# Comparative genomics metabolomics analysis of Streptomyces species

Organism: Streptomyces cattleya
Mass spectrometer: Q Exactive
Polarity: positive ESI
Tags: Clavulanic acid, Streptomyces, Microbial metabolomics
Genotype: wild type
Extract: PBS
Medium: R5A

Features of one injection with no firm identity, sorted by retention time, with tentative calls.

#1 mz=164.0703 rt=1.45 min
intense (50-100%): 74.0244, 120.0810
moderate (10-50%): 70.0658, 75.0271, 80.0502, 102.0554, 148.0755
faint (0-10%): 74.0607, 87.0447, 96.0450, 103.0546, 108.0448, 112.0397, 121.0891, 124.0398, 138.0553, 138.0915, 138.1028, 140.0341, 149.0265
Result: Best ion formula, uncertain: C9H10NO2+.
Peaks:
- 74.0244 C2H4NO2+
- 80.0502 C5H6N+
- 87.0447 C4H7O2+
- 96.0450 C5H6NO+
- 103.0546 C8H7+
- 108.0448 C6H6NO+
- 112.0397 C5H6NO2+
- 120.0810 C8H10N+
- 124.0398 C6H6NO2+
- 138.0553 C7H8NO2+

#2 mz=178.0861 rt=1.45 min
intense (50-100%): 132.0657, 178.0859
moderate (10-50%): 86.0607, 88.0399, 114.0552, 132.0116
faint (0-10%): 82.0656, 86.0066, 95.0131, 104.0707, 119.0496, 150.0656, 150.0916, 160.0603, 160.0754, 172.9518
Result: Best ion formula, uncertain: C10H12NO2+.

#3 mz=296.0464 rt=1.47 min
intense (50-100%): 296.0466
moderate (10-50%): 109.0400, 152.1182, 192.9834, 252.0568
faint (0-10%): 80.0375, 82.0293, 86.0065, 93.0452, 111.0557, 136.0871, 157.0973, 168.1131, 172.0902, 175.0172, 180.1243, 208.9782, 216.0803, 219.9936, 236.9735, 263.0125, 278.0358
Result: Mass differences fit H2O to 278.0358, CO2 to 252.0568. Small ions: 111.0557 C5H7N2O+, 109.0400 C5H5N2O+, 93.0452 C5H5N2+.

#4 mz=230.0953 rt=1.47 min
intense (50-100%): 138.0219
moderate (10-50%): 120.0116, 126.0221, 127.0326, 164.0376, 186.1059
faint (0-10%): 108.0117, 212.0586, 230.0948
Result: Best ion formula, uncertain: C9H16N3O2S+. A better scan would help confirm this.

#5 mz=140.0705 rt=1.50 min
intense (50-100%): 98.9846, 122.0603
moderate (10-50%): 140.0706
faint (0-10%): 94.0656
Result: Ion C7H10NO2+, likely [M+H]+ of C7H9NO2; structure open.
Peaks:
- 94.0656 C6H8N+
- 122.0603 C7H8NO+
- 140.0706 C7H10NO2+ precursor

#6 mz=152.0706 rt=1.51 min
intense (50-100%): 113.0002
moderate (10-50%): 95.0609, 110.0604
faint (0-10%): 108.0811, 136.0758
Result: Ion C8H10NO2+, likely [M+H]+ of C8H9NO2; structure open. Much of the strong signal is not assigned to this ion.

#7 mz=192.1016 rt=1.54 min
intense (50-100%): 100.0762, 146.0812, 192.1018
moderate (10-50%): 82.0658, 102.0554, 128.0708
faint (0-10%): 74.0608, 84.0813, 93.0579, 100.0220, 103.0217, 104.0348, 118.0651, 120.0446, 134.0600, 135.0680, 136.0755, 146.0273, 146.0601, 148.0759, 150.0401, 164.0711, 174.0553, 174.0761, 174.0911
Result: Best ion formula, uncertain: C11H14NO2+. This spectrum alone may not be enough to confirm it.
Peaks:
- 74.0608 C3H8NO+
- 82.0658 C5H8N+
- 84.0813 C5H10N+
- 100.0762 C5H10NO+
- 102.0554 C4H8NO2+
- 118.0651 C8H8N+
- 120.0446 C7H6NO+
- 128.0708 C6H10NO2+
- 134.0600 C8H8NO+
- 136.0755 C8H10NO+
- 146.0601 C9H8NO+
- 148.0759 C9H10NO+
- 164.0711 C9H10NO2+
- 174.0911 C11H12NO+
- 192.1018 C11H14NO2+ precursor

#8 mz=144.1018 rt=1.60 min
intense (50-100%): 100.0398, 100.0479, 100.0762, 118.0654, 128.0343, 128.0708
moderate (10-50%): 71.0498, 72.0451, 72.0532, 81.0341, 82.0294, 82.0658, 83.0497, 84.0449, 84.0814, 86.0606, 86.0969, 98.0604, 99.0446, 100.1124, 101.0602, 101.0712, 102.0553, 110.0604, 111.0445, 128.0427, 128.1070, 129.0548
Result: The ion is C7H14NO2+.
Peaks:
- 71.0498 C4H7O+
- 72.0451 C3H6NO+
- 81.0341 C5H5O+
- 82.0294 C4H4NO+
- 82.0658 C5H8N+
- 83.0497 C5H7O+
- 84.0449 C4H6NO+
- 84.0814 C5H10N+
- 86.0606 C4H8NO+
- 86.0969 C5H12N+
- 98.0604 C5H8NO+
- 99.0446 C5H7O2+
- 100.0398 C4H6NO2+
- 100.0762 C5H10NO+
- 100.1124 C6H14N+
- 101.0602 C5H9O2+
- 102.0553 C4H8NO2+
- 110.0604 C6H8NO+
- 128.0708 C6H10NO2+

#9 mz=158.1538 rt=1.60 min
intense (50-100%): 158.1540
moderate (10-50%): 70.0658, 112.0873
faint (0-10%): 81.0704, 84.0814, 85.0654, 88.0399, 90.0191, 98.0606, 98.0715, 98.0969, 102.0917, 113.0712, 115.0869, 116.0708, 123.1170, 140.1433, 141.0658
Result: Ion C9H20NO+, likely [M+H]+ of C9H19NO; structure open.

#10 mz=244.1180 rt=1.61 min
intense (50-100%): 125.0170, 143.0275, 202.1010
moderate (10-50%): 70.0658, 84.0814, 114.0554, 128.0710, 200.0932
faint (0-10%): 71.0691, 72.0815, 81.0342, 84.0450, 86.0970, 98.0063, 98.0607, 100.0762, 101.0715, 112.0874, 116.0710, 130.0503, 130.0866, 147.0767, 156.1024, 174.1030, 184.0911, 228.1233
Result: Best ion formula, uncertain: C11H18NO5+. Much of the strong signal is not assigned to this ion.

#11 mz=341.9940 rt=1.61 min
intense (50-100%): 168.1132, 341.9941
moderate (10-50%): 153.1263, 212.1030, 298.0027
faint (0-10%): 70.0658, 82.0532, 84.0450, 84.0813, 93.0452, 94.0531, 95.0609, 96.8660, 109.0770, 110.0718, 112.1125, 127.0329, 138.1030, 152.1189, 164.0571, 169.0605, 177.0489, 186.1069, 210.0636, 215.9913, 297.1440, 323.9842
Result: Small ions: 138.1030 C7H12N3+, 112.1125 C7H14N+, 110.0718 C5H8N3+, 95.0609 C5H7N2+, 84.0813 C5H10N+, 84.0450 C4H6NO+, 70.0658 C4H8N+. Often a marker: 84.0813 (lysine or pipecolate immonium); isomers are possible.

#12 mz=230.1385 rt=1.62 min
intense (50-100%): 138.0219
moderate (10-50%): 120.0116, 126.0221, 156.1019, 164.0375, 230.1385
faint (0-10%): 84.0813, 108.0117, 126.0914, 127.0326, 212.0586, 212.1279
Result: Best ion formula, uncertain: C11H20NO4+. Much of the strong signal is not assigned to this ion.

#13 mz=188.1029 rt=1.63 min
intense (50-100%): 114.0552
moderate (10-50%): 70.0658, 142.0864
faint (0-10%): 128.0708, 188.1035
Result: Ion C7H14N3O3+, likely [M+H]+ of C7H13N3O3; structure open.
Peaks:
- 70.0658 C4H8N+
- 114.0552 C5H8NO2+
- 128.0708 C6H10NO2+
- 188.1035 C7H14N3O3+ precursor
Structure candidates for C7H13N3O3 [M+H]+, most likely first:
- 5-(3-methylguanidino)-2-oxopentanoate, CNC(=N)NCCCC(=O)C(=O)O: 15%
- something else: 85%

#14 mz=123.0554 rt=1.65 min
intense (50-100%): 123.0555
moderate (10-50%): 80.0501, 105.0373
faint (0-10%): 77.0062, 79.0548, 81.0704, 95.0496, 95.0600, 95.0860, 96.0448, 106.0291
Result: The ion is C6H7N2O+.

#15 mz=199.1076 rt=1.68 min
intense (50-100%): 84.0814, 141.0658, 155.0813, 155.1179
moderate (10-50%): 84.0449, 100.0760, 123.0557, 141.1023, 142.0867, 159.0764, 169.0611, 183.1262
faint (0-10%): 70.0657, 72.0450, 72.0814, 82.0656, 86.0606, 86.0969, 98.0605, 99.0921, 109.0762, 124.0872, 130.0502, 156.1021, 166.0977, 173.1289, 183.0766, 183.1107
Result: Ion C9H15N2O3+, likely [M+H]+ of C9H14N2O3; structure open.
Peaks:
- 70.0657 C4H8N+
- 72.0450 C3H6NO+
- 72.0814 C4H10N+
- 82.0656 C5H8N+
- 84.0449 C4H6NO+
- 84.0814 C5H10N+
- 86.0606 C4H8NO+
- 86.0969 C5H12N+
- 98.0605 C5H8NO+
- 99.0921 C5H11N2+
- 100.0760 C5H10NO+
- 109.0762 C6H9N2+
- 123.0557 C6H7N2O+
- 130.0502 C5H8NO3+
- 141.0658 C6H9N2O2+
- 141.1023 C7H13N2O+
- 142.0867 C7H12NO2+
- 155.0813 C7H11N2O2+
- 155.1179 C8H15N2O+
- 156.1021 C8H14NO2+
- 159.0764 C6H11N2O3+
- 169.0611 C7H9N2O3+
- 183.0766 C8H11N2O3+

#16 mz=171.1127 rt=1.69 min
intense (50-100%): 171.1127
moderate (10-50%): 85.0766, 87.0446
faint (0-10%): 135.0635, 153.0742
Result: Ion C8H15N2O2+, likely [M+H]+ of C8H14N2O2; structure open.
Peaks:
- 85.0766 C4H9N2+
- 87.0446 C4H7O2+
- 171.1127 C8H15N2O2+ precursor
Structure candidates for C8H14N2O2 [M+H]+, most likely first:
- 4-(3,4-dihydro-2H-pyrrol-5-ylamino)butanoic acid, O=C(O)CCCNC1=NCCC1: 14%
- something else: 86%

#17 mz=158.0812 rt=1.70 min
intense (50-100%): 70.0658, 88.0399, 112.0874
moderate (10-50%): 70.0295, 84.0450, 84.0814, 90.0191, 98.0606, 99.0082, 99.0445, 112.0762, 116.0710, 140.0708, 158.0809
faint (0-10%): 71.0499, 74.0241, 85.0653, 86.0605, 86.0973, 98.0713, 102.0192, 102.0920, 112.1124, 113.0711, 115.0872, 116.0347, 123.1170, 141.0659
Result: Ion C7H12NO3+, likely [M+H]+ of C7H11NO3; structure open.
Peaks:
- 70.0295 C3H4NO+
- 70.0658 C4H8N+
- 71.0499 C4H7O+
- 74.0241 C2H4NO2+
- 84.0450 C4H6NO+
- 84.0814 C5H10N+
- 85.0653 C5H9O+
- 86.0605 C4H8NO+
- 86.0973 C5H12N+
- 88.0399 C3H6NO2+
- 90.0191 C2H4NO3+
- 98.0606 C5H8NO+
- 99.0082 C4H3O3+
- 99.0445 C5H7O2+
- 102.0192 C3H4NO3+
- 102.0920 C5H12NO+
- 112.0762 C6H10NO+
- 116.0347 C4H6NO3+
- 116.0710 C5H10NO2+
- 140.0708 C7H10NO2+
- 158.0809 C7H12NO3+ precursor
Structure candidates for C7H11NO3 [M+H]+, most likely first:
- N-acetylproline, CC(=O)N1CCCC1C(=O)O: 14%
- something else: 86%

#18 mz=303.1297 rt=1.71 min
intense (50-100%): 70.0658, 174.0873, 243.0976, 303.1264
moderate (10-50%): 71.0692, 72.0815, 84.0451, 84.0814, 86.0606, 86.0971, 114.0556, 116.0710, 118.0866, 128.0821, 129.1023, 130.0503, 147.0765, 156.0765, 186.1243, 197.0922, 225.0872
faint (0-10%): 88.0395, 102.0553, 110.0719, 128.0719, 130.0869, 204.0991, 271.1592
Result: Mass differences fit C5H7NO3 to 174.0873. Small ions: 174.0873 C6H12N3O3+, 156.0765 C6H10N3O2+, 147.0765 C5H11N2O3+, 130.0869 C6H12NO2+, 130.0503 C5H8NO3+, 129.1023 C6H13N2O+, 128.0821 C5H10N3O+, 118.0866 C5H12NO2+, 116.0710 C5H10NO2+, 114.0556 C5H8NO2+, 110.0719 C5H8N3+, 102.0553 C4H8NO2+, 88.0395 C3H6NO2+, 86.0971 C5H12N+, 86.0606 C4H8NO+, 84.0814 C5H10N+, 84.0451 C4H6NO+, 70.0658 C4H8N+. Often a marker: 86.0971 (leucine or isoleucine immonium), 84.0814 (lysine or pipecolate immonium), 84.0451 (glutamate or glutamine fragment); isomers are possible.

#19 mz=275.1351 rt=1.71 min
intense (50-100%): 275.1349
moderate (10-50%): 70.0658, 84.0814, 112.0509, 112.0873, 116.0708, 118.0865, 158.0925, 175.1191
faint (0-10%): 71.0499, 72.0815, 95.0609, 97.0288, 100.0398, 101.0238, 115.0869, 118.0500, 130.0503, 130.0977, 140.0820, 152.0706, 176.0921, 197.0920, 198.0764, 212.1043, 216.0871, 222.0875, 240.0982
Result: [M+H]+ of C10H18N4O5; best candidate, uncertain: 5-carbamimidamido-2-(3-carboxypropanoylamino)pentanoic acid, NC(N)=NCCCC(NC(=O)CCC(=O)O)C(=O)O. Likely class: Carboxylic acids and derivatives.
Peaks:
- 70.0658 C4H8N+
- 71.0499 C4H7O+
- 72.0815 C4H10N+
- 84.0814 C5H10N+
- 95.0609 C5H7N2+
- 97.0288 C5H5O2+
- 100.0398 C4H6NO2+
- 101.0238 C4H5O3+
- 112.0509 C4H6N3O+
- 112.0873 C5H10N3+
- 115.0869 C5H11N2O+
- 116.0708 C5H10NO2+
- 118.0500 C4H8NO3+
- 118.0865 C5H12NO2+
- 130.0503 C5H8NO3+
- 130.0977 C5H12N3O+
- 140.0820 C6H10N3O+
- 152.0706 C8H10NO2+
- 158.0925 C6H12N3O2+
- 175.1191 C6H15N4O2+
- 176.0921 C7H14NO4+
- 197.0920 C9H13N2O3+
- 198.0764 C9H12NO4+
- 212.1043 C9H14N3O3+
- 216.0871 C9H14NO5+
- 222.0875 C10H12N3O3+
- 240.0982 C10H14N3O4+
- 275.1349 C10H19N4O5+ precursor
Structure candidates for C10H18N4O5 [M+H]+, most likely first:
- 5-carbamimidamido-2-(3-carboxypropanoylamino)pentanoic acid, NC(N)=NCCCC(NC(=O)CCC(=O)O)C(=O)O: 50%
- something else: 50%
